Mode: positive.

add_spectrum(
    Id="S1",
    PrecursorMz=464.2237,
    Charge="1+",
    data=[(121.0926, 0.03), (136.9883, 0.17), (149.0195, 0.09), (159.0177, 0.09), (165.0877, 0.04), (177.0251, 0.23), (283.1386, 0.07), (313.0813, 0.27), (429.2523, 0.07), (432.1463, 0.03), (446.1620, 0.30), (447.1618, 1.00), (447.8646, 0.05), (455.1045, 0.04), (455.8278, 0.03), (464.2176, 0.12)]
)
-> Tentative composition C24H34NO8+. A better scan would help confirm this. Much of the strong signal is not assigned to this ion. Observed at 519 s.

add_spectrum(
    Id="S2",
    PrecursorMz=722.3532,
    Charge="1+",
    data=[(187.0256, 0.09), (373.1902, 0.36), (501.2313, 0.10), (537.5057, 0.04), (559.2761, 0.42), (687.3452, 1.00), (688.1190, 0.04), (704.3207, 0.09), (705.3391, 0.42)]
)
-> Tentative composition C33H56NO16+. A better scan would help confirm this. Observed at 521 s.

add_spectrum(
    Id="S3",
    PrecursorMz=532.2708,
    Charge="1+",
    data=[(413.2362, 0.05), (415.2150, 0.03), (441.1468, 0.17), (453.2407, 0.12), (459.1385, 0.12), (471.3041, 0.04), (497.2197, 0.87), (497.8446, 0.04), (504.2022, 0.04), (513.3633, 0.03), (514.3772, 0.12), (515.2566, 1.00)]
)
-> Tentative composition C25H42NO11+. Another ion of the same compound would help confirm this. Much of the strong signal is not assigned to this ion. Observed at 526 s.

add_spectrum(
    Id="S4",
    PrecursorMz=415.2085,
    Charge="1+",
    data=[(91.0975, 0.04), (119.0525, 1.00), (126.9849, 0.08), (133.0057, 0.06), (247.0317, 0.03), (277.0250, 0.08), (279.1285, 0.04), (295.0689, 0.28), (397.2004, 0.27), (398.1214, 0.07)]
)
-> Candidate ion formulas, none certain: C23H26F3N4+, score 0.81. If right, neutral C23H25F3N4, [M+H]+. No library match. Observed at 528 s.

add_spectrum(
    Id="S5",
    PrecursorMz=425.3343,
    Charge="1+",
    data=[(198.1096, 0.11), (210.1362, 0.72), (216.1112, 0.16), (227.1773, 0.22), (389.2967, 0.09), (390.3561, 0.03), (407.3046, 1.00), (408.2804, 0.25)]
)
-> Tentative composition C24H45N2O4+. A better scan would help confirm this. Observed at 535 s.

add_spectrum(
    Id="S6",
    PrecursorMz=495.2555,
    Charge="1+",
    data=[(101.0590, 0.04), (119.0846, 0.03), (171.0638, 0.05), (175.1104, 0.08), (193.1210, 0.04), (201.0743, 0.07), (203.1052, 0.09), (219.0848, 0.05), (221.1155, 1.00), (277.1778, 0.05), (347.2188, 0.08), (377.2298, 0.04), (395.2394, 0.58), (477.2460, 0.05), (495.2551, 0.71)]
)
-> Candidate ion formulas, none certain: C26H39O9+, score 0.89; C27H35N4O5+, score 0.10. If C26H39O9+: assigned ions: 477.2460 C26H37O8+, 395.2394 C22H35O6+, 377.2298 C22H33O5+, 347.2188 C21H31O4+, 277.1778 C17H25O3+, 221.1155 C13H17O3+, 219.0848 C9H15O6+, 203.1052 C13H15O2+, 201.0743 C9H13O5+, 175.1104 C12H15O+, 171.0638 C8H11O4+, 101.0590 C5H9O2+. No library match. Observed at 536 s.

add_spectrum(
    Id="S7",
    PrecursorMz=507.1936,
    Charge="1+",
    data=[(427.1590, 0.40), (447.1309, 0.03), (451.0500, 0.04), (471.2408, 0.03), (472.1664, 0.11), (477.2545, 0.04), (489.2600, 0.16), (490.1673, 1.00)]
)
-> Precursor loses NH3 to 490.1673. No formula scored well. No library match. Observed at 542 s.

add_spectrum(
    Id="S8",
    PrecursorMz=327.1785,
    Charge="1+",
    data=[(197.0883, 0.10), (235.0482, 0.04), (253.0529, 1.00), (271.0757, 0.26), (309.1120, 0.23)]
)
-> Tentative composition C17H27O6+. A better scan would help confirm this. Much of the strong signal is not assigned to this ion. Observed at 545 s.

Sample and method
Species: Homo sapiens
Acquired on: LTQ Orbitrap Velos
Preparation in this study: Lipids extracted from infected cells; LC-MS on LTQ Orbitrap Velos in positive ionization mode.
Strain: 2B4
Material: cells
Dose: MOI 5
Treatment: mock infection
Method: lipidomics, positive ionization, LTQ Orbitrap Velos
Time: 12 h post-infection
Dataset: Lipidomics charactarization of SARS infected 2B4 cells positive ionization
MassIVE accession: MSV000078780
